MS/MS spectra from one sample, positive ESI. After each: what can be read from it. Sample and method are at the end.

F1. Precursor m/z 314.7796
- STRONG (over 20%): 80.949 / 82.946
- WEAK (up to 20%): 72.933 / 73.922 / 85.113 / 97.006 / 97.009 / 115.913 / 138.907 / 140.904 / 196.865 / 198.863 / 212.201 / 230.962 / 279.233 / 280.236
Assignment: Likely inorganic or metal-containing ion. The spectrum may be mixed. Retention 1.0 min. Energy setting: 27.5.

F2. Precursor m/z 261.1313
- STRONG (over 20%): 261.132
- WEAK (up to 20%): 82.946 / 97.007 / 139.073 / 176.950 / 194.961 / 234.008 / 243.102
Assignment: Ion formula probably C10H22NaO6+. This scan alone may not settle the call. The spectrum may be mixed. Retention 1.0 min. Energy setting: 27.5.

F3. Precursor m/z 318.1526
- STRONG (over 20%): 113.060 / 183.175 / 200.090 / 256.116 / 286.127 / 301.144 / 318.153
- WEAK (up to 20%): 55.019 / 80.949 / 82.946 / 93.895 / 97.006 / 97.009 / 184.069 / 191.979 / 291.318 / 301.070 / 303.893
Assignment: Mass differences fit CH4O to 286.127. Fragments with one fitting formula: 113.060 C6H9O2+. The spectrum may be mixed. Retention 1.0 min. Energy setting: 27.5.

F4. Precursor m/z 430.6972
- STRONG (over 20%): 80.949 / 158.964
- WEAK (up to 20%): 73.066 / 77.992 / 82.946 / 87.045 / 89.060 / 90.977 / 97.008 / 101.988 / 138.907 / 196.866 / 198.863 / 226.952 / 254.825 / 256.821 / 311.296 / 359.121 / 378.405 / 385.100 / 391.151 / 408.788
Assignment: Likely inorganic or metal-containing ion. Retention 1.0 min. Energy setting: 27.5.

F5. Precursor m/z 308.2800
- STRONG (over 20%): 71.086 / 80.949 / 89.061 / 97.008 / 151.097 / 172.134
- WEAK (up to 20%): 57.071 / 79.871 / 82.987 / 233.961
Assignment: C16H38NO4+; most likely C16H34O4 as [M+NH4]+. No structure assigned. Much of the strong signal is not assigned to this ion. Retention 0.7 min. Energy setting: 27.5.

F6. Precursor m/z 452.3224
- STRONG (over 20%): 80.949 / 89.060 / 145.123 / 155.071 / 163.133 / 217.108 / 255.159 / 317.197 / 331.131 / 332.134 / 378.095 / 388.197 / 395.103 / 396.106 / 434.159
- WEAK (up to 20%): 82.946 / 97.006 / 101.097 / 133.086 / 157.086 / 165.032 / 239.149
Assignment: Ion formula probably C22H46NO8+. Much of the strong signal is not assigned to this ion. The spectrum may be mixed. Retention 1.0 min. Energy setting: 27.5.

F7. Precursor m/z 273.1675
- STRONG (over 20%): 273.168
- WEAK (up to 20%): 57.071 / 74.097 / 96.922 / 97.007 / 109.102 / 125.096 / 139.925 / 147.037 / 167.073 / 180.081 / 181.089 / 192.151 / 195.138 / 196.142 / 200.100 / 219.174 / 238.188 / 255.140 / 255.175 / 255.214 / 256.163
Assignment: Composition C12H26NaO5+; not identified further. This ion alone may not settle the call. The spectrum may be mixed. Retention 1.1 min. Energy setting: 27.5.

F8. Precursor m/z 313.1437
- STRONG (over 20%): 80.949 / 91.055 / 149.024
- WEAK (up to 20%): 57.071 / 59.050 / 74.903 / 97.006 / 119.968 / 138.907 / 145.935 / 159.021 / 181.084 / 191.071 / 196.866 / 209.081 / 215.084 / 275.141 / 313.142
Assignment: [M+H]+ of C19H20O4; probably Benzyl butyl phthalate, CCCCOC(=O)c1ccccc1C(=O)OCc1ccccc1 or a near isomer. The spectrum may be mixed. Retention 1.0 min. Energy setting: 27.5.
Peak formulas, by exact mass: 313.142 C19H21O4+ (precursor); 209.081 C11H13O4+; 191.071 C11H11O3+; 149.024 C8H5O3+; 91.055 C7H7+
Chance of each structure for C19H20O4 [M+H]+: Benzyl butyl phthalate, CCCCOC(=O)c1ccccc1C(=O)OCc1ccccc1, p=80%; something else, p=20%

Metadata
Species: Homo sapiens
MS platform: Thermo Q Exactive Orbitrap
Study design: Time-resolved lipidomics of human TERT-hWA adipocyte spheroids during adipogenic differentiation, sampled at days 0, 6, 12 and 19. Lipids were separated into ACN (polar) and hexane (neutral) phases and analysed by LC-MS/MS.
Run details: material: Adipocyte spheroids; treatment: adipogenic differentiation cocktail; strain: TERT-hWA; time: day 12; extract: ACN phase; method: ACN phase; reversed phase C18; positive mode
Data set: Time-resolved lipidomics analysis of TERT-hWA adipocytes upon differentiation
